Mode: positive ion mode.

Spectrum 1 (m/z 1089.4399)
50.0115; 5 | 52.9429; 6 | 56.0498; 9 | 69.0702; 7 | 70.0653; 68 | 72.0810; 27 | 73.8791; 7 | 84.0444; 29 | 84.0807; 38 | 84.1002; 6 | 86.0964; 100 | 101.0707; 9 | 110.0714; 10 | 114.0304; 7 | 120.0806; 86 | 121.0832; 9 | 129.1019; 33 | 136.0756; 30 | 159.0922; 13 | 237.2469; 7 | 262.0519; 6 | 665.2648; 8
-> By mass alone: 136.0756 C8H10NO+, 129.1019 C6H13N2O+, 120.0806 C8H10N+, 110.0714 C5H8N3+, 101.0707 C4H9N2O+, 86.0964 C5H12N+, 84.0807 C5H10N+, 84.0444 C4H6NO+, 72.0810 C4H10N+, 70.0653 C4H8N+, 69.0702 C5H9+, 56.0498 C3H6N+. Possible markers: 136.0756 (tyrosine immonium), 120.0806 (phenylalanine immonium), 86.0964 (leucine or isoleucine immonium). No confident formula. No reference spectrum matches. It comes off at 298 s.

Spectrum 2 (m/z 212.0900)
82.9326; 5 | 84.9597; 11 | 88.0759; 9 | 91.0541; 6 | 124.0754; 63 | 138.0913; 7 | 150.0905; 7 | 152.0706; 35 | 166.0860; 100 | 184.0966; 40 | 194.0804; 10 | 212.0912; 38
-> Mass differences fit H2O to 194.0804, CH2O2 to 166.0860. By mass alone: 152.0706 C8H10NO2+, 138.0913 C8H12NO+, 124.0754 C7H10NO+, 91.0541 C7H7+, 88.0759 C4H10NO+. No confident formula. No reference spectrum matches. It comes off at 180 s.

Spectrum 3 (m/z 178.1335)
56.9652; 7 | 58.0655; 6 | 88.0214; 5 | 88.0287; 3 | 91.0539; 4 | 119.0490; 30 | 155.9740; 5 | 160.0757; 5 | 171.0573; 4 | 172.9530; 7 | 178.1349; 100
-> Best ion formula, uncertain: C10H16N3+. This spectrum alone may not be enough to confirm it. It comes off at 72 s.

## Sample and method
Source: Mus musculus
Instrument: Q Exactive
Preparation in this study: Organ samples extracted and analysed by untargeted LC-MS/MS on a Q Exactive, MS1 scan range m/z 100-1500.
Sex: female
Material: lung
Title: ABX 3D Mouse Plates 22-28
Accession: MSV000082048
